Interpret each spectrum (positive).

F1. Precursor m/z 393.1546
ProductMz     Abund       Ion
 109.0649       172  C7H9O+
 131.0860       173 C10H11+
 145.1011       159 C11H13+
 157.1014       156 C12H13+
 173.0958       161 C12H13O+
 185.0964       152 C13H13O+
 199.1122       151 C14H15O+
 211.1126       156 C15H15O+
 213.0923       172
 213.1283       150 C15H17O+
 215.1068       154 C14H15O2+
 227.1072       214 C15H15O2+
 241.1236       210
 255.1004       170
 255.1382       199 C17H19O2+
 269.1179       254 C17H17O3+
 269.1535       228 C18H21O2+
 273.1129       152 C16H17O4+
 283.1329       200 C18H19O3+
 287.1282       230 C17H19O4+
 297.1486       229 C19H21O3+ loss of CH4O5
 301.1084       159 C17H17O5+ loss of C3H8O3
 301.1443       200 C18H21O4+ loss of C2H4O4
 315.1226       295 C18H19O5+ loss of C2H6O3
 315.1592       263 C19H23O4+ loss of CH2O4
 329.1389       172 C19H21O5+ loss of CH2O2 + H2O
 329.1754       261
 343.1198       158
 347.1486       175 C19H23O6+ loss of CH2O2
 347.1851       176
 357.1706       210
 361.1283       216 C19H21O7+ loss of CH4O
 361.1702       153
 375.1432       196 C20H23O7+ loss of H2O
 375.1811       368
 393.1537      1000 precursor
Interpretation: Ion C20H25O8+, likely [M+H]+ of C20H24O8; structure open. Eluted at 6.8 min.

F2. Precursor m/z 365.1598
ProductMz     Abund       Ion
 109.0650       248  C7H9O+
 119.0856       241  C9H11+
 145.1014       285 C11H13+
 157.1014       269 C12H13+
 161.0964       217 C11H13O+
 171.1169       297 C13H15+
 185.0968       237 C13H13O+
 189.0911       235 C12H13O2+
 199.1119       290 C14H15O+
 201.1278       216 C14H17O+
 203.1067       234 C13H15O2+
 213.0914       243 C14H13O2+
 213.1273       290 C15H17O+
 217.1223       214 C14H17O2+
 227.1075       412 C15H15O2+
 231.1012       244 C14H15O3+
 241.1227       376 C16H17O2+
 245.1172       310 C15H17O3+
 259.0970       219 C15H15O4+
 259.1328       438 C16H19O3+
 269.1171       327 C17H17O3+ loss of C2H8O4
 273.1124       321 C16H17O4+ loss of C3H8O3
 273.1482       242 C17H21O3+ loss of C2H4O4
 287.1277       529 C17H19O4+ loss of C2H6O3
 287.1637       229 C18H23O3+ loss of CH2O4
 301.1434       426 C18H21O4+ loss of CH2O2 + H2O
 301.1796       320
 305.1383       324 C17H21O5+ loss of C2H4O2
 315.1223       281 C18H19O5+ loss of CH6O2
 319.1542       440 C18H23O5+ loss of CH2O2
 329.1380       263 C19H21O5+ loss of 2 H2O
 329.1752       361
 333.1346       421 C18H21O6+ loss of CH4O
 347.1494       583 C19H23O6+ loss of H2O
 347.1862       527
 365.1595      1000 precursor
Interpretation: Ion C19H25O7+, likely [M+H]+ of C19H24O7; structure open. Eluted at 6.8 min.

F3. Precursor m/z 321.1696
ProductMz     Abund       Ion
 107.0856       170  C8H11+
 119.0859       166  C9H11+
 135.0806       167 C9H11O+
 145.1015       200 C11H13+
 150.0549       161
 157.1016       183 C12H13+
 159.0810       151 C11H11O+
 159.1170       171 C12H15+
 171.1169       187 C13H15+
 173.0965       234 C12H13O+
 173.1327       158 C13H17+
 187.0758       135 C12H11O2+
 187.1122       175 C13H15O+
 199.1124       154 C14H15O+
 201.0914       204 C13H13O2+
 201.1276       159 C14H17O+
 215.1082       252
 215.1441       171 C15H19O+
 229.0857       164
 229.1218       182 C15H17O2+ loss of C3H8O3
 229.1587       154 C16H21O+ loss of C2H4O4
 243.1014       232 C15H15O3+ loss of C3H10O2
 243.1382       242 C16H19O2+ loss of C2H6O3
 257.1150       138
 257.1538       307 C17H21O2+ loss of CH2O2 + H2O
 261.1127       215 C15H17O4+ loss of C3H8O
 261.1489       211 C16H21O3+ loss of C2H4O2
 272.1275       170
 275.1283       202 C16H19O4+ loss of C2H6O
 275.1642       323 C17H23O3+ loss of CH2O2
 285.1484       271 C18H21O3+ loss of 2 H2O
 289.1101       170
 289.1527       346
 303.1235       219
 303.1591       448 C18H23O4+ loss of H2O
 321.1694      1000 precursor
Interpretation: Ion C18H25O5+, likely [M+H]+ of C18H24O5; structure open. Eluted at 6.8 min.

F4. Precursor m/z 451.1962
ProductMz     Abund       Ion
  93.0700       726   C7H9+
  95.0493       687  C6H7O+
 109.0651       872  C7H9O+
 135.0807       783 C9H11O+
 157.1013       695 C12H13+
 163.0753       692 C10H11O2+
 167.0704       665 C9H11O3+
 175.0750       676 C11H11O2+
 191.1073       643 C12H15O2+
 201.0913       693 C13H13O2+
 203.1072       699 C13H15O2+
 227.1080       740
 239.1066       722 C16H15O2+
 243.1012       639 C15H15O3+
 267.1389       639 C18H19O2+
 285.1117       657 C17H17O4+
 295.1324      1000
 299.1273       755 C18H19O4+
 313.1074       746
 313.1431       901 C19H21O4+
 327.1240       664
 327.1580       690
 341.1031       637
 341.1393       911 C20H21O5+
 355.1167       631 C20H19O6+ loss of C3H12O3
 355.1548       876 C21H23O5+ loss of C2H8O4
 373.1271       856
 373.1656       894 C21H25O6+ loss of C2H6O3
 387.1855       748
 391.1361       631
 401.1652       723
 415.1692       664
 419.1248       689
 419.1839       767
 433.1898       768
 447.3486       711
Interpretation: Best ion formula, uncertain: C23H31O9+. Eluted at 6.8 min.

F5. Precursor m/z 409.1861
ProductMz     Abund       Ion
 107.0857       504  C8H11+
 109.0651       590  C7H9O+
 121.0650       503  C8H9O+
 157.1013       599 C12H13+
 171.1169       538 C13H15+
 173.0963       626 C12H13O+
 177.0912       503 C11H13O2+
 197.1328       516 C15H17+
 201.0909       512 C13H13O2+
 215.1076       644 C14H15O2+
 227.1073       497 C15H15O2+
 229.1225       659 C15H17O2+
 243.1014       698 C15H15O3+
 243.1379       535 C16H19O2+
 253.1235       543
 257.1183       500 C16H17O3+
 271.0974       644
 271.1307       716
 285.1102       607
 285.1461      1000
 299.1249       753
 299.1609       538
 313.1406       972
 317.1367       518
 327.1572       535
 331.1157       591
 331.1518       981
 345.1680       656
 349.1280       569 C18H21O7+ loss of C3H8O
 359.1468       743
 363.1815       531 C20H27O6+ loss of CH2O2
 373.1617       903
 377.1159       663
 377.1670       671
 391.1753       995 C21H27O7+ loss of H2O
 409.1873       774 precursor
Interpretation: Ion C21H29O8+, likely [M+H]+ of C21H28O8; structure open. This scan alone may not settle the call. Eluted at 6.8 min.

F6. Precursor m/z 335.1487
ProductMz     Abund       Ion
 109.0648       174  C7H9O+
 119.0857       189  C9H11+
 133.1010       176 C10H13+
 145.1012       215 C11H13+
 157.1016       228 C12H13+
 159.0805       185 C11H11O+
 159.1171       221 C12H15+
 161.0962       167 C11H13O+
 169.1012       173 C13H13+
 171.1169       252 C13H15+
 173.0962       230 C12H13O+
 183.1169       205 C14H15+
 187.1120       228 C13H15O+
 197.0968       165 C14H13O+
 197.1334       170 C15H17+
 201.0910       165 C13H13O2+
 201.1270       204 C14H17O+
 211.1124       235 C15H15O+
 215.1073       289 C14H15O2+
 215.1431       203 C15H19O+
 229.1226       351 C15H17O2+
 243.1002       167
 243.1375       308 C16H19O2+ loss of C2H4O4
 257.1172       331 C16H17O3+ loss of C2H6O3
 257.1540       196 C17H21O2+ loss of CH2O4
 271.1329       325 C17H19O3+ loss of CH2O2 + H2O
 271.1692       341
 275.1278       321 C16H19O4+ loss of C2H4O2
 289.1429       374 C17H21O4+ loss of CH2O2
 289.1790       243
 299.1270       224 C18H19O4+ loss of 2 H2O
 299.1638       285
 303.1255       266
 317.1381       456 C18H21O5+ loss of H2O
 317.1748       619
 335.1481      1000 precursor
Interpretation: Ion C18H23O6+, likely [M+H]+ of C18H22O6; structure open. Eluted at 6.8 min.

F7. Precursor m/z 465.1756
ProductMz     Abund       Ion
  83.0494       207  C5H7O+
  93.0701       172   C7H9+
  95.0493       183  C6H7O+
  95.0856       222  C7H11+
  97.0649       230  C6H9O+
 109.0648       338  C7H9O+
 119.0856       187  C9H11+
 121.1012       188  C9H13+
 123.0805       165 C8H11O+
 135.0805       169 C9H11O+
 145.1015       201 C11H13+
 157.1015       178 C12H13+
 161.0961       180 C11H13O+
 163.0757       231 C10H11O2+
 173.0962       181 C12H13O+
 189.0913       188 C12H13O2+
 199.1119       169 C14H15O+
 215.1071       167 C14H15O2+
 241.1230       180 C16H17O2+
 267.1378       210 C18H19O2+
 281.1172       178 C18H17O3+
 295.1320       177
 309.1481       173 C20H21O3+
 313.1427       200 C19H21O4+
 327.1605       206 C20H23O4+
 341.1411       202
 341.1756       165 C21H25O4+
 345.1335       174 C19H21O6+
 359.1496       184 C20H23O6+
 369.1314       217
 387.1450       257 C21H23O7+ loss of C2H6O3
 401.1971       170
 433.1487       178 C22H25O9+ loss of CH4O
 447.2144       230
 447.3426       190
 465.1734      1000 precursor
Interpretation: Best ion formula, uncertain: C23H29O10+. Eluted at 6.8 min.

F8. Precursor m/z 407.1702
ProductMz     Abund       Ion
 107.0857       205  C8H11+
 109.0649       227  C7H9O+
 119.0857       193  C9H11+
 157.1013       229 C12H13+
 171.1168       187 C13H15+
 187.1115       189 C13H15O+
 197.1325       185 C15H17+
 199.1119       206 C14H15O+
 211.1122       209 C15H15O+
 215.1074       190 C14H15O2+
 225.1284       194 C16H17O+
 227.1079       196
 241.1232       288 C16H17O2+
 255.1384       194 C17H19O2+
 269.1171       268 C17H17O3+
 269.1512       187
 283.1328       304 C18H19O3+
 287.1286       236 C17H19O4+
 301.1436       313 C18H21O4+
 311.1277       233 C19H19O4+ loss of C2H8O4
 315.1239       203 C18H19O5+ loss of C3H8O3
 315.1592       196 C19H23O4+ loss of C2H4O4
 325.1798       189
 329.1386       428 C19H21O5+ loss of C2H6O3
 329.1753       211 C20H25O4+ loss of CH2O4
 343.1544       274 C20H23O5+ loss of CH2O2 + H2O
 343.1913       238
 347.1499       280 C19H23O6+ loss of C2H4O2
 357.1340       238 C20H21O6+ loss of CH6O2
 361.1651       259 C20H25O6+ loss of CH2O2
 371.1448       244
 371.1869       215
 375.1461       396
 389.1556       393
 389.2063       237
 407.1704      1000 precursor
Interpretation: Ion C21H27O8+, likely [M+H]+ of C21H26O8; structure open. Eluted at 6.8 min.

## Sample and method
Source given for the study: environmental samples
MS platform: Q-Exactive
Preparation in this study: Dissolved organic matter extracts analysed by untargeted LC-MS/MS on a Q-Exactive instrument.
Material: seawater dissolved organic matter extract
Method: Q-Exactive LC-MS/MS
Study: DOM Scripps Pier - 02162016
Accession: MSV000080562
